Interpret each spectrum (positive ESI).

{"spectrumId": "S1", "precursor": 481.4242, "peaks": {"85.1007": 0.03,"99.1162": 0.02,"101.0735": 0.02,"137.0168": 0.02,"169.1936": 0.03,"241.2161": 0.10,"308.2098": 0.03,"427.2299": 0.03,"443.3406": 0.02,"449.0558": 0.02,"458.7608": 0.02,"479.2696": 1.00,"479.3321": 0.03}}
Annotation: Composition C30H57O4+; not identified further. This scan alone may not settle the call. Some main peaks are unassigned, so the spectrum may be mixed. RT 7.8 min.

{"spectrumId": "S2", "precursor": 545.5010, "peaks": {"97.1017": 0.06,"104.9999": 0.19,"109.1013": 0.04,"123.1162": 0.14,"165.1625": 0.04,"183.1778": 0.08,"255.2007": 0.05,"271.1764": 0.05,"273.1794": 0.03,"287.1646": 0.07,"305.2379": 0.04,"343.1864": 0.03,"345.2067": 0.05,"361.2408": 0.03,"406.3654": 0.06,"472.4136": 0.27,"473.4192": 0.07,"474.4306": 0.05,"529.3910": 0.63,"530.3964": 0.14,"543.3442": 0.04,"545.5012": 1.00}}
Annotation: No confident match or formula. RT 7.8 min.

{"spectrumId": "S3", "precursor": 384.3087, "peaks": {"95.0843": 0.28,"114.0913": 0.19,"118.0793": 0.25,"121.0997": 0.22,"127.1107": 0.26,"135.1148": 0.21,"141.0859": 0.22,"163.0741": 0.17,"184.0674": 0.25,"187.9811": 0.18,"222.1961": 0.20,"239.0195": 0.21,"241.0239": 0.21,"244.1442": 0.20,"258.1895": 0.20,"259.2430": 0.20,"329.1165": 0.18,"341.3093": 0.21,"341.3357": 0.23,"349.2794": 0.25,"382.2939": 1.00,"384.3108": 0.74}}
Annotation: Tentative composition C22H42NO4+. This scan alone may not settle the call. RT 7.7 min.

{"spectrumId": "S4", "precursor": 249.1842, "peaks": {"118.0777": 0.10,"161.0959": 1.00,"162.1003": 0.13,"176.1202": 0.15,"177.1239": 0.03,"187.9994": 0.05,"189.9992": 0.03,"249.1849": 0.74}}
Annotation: Likely formula C16H24O2 ([M+H]+, ion C16H25O2+). Confidence 0.75. RT 7.7 min.
Peak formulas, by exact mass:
  249.1849 C16H25O2+ (precursor)
  176.1202 C12H16O+•
  161.0959 C11H13O+ loss of C5H12O

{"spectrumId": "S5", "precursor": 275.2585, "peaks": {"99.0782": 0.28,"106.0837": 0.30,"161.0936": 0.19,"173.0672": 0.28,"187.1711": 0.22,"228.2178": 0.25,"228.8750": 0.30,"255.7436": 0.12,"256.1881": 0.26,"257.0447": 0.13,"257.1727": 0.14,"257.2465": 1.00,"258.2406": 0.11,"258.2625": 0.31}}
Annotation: Tentative composition C16H35O3+. This scan alone may not settle the call. Some main peaks are unassigned, so the spectrum may be mixed. RT 7.5 min.

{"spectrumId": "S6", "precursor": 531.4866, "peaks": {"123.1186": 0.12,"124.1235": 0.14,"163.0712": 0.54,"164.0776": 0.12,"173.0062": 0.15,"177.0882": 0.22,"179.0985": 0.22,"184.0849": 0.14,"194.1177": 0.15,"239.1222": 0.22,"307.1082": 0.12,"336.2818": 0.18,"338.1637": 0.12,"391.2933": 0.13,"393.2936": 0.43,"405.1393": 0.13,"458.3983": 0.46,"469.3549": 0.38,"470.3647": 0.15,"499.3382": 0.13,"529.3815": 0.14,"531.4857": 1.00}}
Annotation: Tentative composition C34H63N2O2+. This scan alone may not settle the call. Some main peaks are unassigned, so the spectrum may be mixed. RT 7.4 min.

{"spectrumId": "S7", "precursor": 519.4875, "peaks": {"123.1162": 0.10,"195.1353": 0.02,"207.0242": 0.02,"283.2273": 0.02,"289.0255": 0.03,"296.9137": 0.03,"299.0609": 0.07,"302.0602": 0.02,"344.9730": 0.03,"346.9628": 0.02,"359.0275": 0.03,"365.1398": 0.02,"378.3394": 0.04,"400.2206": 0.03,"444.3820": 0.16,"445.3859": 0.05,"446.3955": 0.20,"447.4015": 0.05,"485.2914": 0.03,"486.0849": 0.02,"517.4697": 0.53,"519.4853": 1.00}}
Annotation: Tentative composition C33H63N2O2+. This scan alone may not settle the call. RT 7.5 min.

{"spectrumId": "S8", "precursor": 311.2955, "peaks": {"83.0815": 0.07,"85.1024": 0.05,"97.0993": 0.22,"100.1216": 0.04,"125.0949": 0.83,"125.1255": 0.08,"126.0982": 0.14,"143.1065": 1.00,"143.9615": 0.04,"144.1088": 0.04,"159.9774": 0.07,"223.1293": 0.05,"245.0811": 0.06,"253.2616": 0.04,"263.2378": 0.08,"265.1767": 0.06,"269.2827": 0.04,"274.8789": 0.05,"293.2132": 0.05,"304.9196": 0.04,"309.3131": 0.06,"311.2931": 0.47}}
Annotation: Likely formula C20H38O2 ([M+H]+, ion C20H39O2+). This scan alone may not settle the call. Confidence 0.75. RT 7.6 min.
Peak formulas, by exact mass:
  311.2931 C20H39O2+ (precursor)
  269.2827 C18H37O+ loss of C2H2O
  263.2378 C18H31O+ loss of C2H8O
  143.1065 C8H15O2+
  125.0949 C8H13O+

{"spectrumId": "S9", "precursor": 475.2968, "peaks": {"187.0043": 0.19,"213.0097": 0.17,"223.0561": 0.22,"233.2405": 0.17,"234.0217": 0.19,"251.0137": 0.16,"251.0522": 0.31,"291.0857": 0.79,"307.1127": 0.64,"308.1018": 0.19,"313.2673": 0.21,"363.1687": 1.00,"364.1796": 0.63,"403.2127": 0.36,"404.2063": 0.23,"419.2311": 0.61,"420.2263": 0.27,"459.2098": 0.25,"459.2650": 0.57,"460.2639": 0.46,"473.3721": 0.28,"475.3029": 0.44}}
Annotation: Composition C28H44O4P+; not identified further. This scan alone may not settle the call. RT 7.7 min.

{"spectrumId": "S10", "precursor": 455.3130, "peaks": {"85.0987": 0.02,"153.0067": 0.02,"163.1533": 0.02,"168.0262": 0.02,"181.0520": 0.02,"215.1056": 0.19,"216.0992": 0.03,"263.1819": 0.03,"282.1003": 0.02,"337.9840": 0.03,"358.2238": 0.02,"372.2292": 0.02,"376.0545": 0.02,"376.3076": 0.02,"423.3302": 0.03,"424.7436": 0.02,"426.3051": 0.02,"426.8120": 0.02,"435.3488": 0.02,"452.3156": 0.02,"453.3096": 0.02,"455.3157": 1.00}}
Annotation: Tentative composition C29H43O4+. This scan alone may not settle the call. RT 7.6 min.

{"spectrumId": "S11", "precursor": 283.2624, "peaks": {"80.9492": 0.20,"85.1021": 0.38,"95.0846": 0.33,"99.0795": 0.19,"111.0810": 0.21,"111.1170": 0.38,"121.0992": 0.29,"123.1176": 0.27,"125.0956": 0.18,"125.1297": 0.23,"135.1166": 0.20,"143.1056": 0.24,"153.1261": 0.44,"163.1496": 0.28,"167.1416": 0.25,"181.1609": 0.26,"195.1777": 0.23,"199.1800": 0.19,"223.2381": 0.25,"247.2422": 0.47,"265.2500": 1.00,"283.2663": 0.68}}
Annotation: Losses from the precursor: H2O to 265.2500. RT 7.6 min.

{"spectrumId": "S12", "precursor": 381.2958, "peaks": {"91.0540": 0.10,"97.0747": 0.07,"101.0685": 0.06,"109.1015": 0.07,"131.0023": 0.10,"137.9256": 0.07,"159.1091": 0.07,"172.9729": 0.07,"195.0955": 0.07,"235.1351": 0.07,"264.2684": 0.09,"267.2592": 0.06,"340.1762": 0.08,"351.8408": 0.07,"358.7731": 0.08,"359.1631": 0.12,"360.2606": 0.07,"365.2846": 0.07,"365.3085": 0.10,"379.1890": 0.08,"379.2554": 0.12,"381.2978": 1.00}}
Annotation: Unknown. RT 7.8 min.

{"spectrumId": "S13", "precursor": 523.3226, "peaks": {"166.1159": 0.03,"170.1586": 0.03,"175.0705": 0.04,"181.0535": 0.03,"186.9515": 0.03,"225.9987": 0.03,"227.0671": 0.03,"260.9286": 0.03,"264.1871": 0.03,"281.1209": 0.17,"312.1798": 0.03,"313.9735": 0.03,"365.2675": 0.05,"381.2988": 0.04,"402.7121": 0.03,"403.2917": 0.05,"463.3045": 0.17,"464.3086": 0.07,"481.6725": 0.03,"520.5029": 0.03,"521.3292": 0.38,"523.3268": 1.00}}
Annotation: Likely formula C27H48O8 ([M+Na]+, ion C27H48NaO8+). This scan alone may not settle the call. Confidence 0.79. RT 7.7 min.
Chance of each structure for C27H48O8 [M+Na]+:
  27% 2,3-diacetyloxypropyl 12-acetyloxyoctadecanoate, CCCCCCC(CCCCCCCCCCC(=O)OCC(COC(C)=O)OC(C)=O)OC(C)=O
  5% 1,3-diacetyloxypropan-2-yl 12-acetyloxyoctadecanoate, CCCCCCC(CCCCCCCCCCC(=O)OC(COC(C)=O)COC(C)=O)OC(C)=O
  5% CCCCCCCC(CCCCCCCCCC(=O)OCC(COC(C)=O)OC(C)=O)OC(C)=O
  63% not listed
Peak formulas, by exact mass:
  523.3268 C27H48NaO8+ (precursor)
  281.1209 C11H21O8+

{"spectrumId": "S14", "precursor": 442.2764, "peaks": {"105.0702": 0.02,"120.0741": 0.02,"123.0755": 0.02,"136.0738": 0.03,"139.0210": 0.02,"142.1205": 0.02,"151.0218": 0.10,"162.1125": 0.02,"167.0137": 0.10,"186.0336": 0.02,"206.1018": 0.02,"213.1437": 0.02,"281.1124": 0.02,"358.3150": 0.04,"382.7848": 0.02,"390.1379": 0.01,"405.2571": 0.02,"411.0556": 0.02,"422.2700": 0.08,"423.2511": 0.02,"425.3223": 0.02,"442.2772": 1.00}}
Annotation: Losses from the precursor: HF to 422.2700. RT 7.8 min.

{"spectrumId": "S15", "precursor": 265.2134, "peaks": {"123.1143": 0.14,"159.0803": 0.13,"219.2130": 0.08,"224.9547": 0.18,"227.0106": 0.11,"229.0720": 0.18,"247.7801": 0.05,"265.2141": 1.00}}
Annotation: Composition C15H30NaO2+; not identified further. Another ion of the same compound would help confirm this. RT 7.8 min.

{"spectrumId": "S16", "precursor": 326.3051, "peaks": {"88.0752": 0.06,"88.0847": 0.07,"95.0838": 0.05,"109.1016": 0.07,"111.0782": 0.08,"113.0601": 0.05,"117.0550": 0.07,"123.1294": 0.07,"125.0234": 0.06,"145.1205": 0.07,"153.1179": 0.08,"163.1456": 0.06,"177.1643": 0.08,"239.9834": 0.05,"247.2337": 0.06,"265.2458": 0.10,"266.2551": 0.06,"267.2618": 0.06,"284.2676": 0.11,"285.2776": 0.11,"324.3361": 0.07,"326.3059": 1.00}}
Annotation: Composition C20H40NO2+; not identified further. RT 7.6 min.

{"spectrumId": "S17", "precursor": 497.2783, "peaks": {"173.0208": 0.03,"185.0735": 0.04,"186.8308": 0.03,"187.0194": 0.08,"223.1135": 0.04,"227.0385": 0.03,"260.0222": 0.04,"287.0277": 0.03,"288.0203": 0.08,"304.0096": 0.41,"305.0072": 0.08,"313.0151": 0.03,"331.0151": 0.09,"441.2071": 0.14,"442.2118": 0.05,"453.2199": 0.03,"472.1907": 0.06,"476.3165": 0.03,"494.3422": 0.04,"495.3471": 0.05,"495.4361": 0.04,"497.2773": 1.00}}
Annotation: Composition C28H43NaO4P+; not identified further. Another ion of the same compound would help confirm this. RT 7.6 min.

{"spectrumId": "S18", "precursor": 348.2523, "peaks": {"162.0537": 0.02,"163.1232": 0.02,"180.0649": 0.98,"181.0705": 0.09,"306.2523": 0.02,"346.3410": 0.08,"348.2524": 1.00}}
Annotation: Tentative composition C21H34NO3+. This scan alone may not settle the call. Confidence 0.85. RT 7.7 min.
Peak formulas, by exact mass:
  348.2524 C21H34NO3+ (precursor)
  180.0649 C9H10NO3+

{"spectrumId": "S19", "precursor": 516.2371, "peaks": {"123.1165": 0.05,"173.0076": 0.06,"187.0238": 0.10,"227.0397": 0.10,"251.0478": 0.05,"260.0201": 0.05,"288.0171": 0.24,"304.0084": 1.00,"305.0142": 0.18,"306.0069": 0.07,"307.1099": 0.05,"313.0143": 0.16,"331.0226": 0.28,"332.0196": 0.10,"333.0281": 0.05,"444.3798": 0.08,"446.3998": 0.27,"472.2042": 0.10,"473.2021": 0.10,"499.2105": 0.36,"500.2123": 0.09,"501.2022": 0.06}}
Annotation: Losses from the precursor: NH3 to 499.2105. Ranked ion formulas (unconfirmed): C26H34N3O8+ 0.09; C27H38N3O3S2+ 0.08. RT 7.6 min.

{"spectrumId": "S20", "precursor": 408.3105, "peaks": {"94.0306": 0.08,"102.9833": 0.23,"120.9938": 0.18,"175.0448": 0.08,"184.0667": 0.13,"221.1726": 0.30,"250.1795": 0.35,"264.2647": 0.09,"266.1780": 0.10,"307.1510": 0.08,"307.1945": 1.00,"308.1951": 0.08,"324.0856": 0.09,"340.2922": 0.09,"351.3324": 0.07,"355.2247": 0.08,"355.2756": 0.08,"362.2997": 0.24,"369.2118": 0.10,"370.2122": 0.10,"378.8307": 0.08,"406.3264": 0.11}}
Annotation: Tentative composition C24H42NO4+. This scan alone may not settle the call. Some main peaks are unassigned, so the spectrum may be mixed. RT 7.5 min.

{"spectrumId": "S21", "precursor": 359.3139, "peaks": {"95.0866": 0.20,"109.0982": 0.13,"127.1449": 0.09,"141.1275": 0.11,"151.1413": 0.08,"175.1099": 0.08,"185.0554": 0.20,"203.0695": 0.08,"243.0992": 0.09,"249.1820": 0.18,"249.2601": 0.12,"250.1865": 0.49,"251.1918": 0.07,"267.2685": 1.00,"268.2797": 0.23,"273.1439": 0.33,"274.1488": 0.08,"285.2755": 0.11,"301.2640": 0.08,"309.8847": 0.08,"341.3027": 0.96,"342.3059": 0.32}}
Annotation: Tentatively the lipid MG 18:0 (C21H42O4, [M+H]+). RT 7.8 min.

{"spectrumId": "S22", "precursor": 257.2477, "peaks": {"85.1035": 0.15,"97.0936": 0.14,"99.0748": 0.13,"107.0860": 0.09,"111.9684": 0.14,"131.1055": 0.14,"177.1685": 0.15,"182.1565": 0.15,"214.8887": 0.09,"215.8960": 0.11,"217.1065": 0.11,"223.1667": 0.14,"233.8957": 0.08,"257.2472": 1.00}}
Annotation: Composition C16H33O2+; not identified further. This scan alone may not settle the call. Some main peaks are unassigned, so the spectrum may be mixed. RT 7.5 min.

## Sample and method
Species: Homo sapiens
Instrument: maXis
Study design: Saliva from children with severe dental caries and caries-free children was profiled by untargeted LC-MS/MS to check whether small-molecule profiles differ with oral health status. The results were compared with biosynthetic gene clusters predicted from oral metagenomes.
This injection: extract: methanol-water (4:1); dentition stage: Primary; material: saliva; method: C18 reverse phase, ESI positive, maXis; clinical group: severe dental caries
Data set: Children Saliva
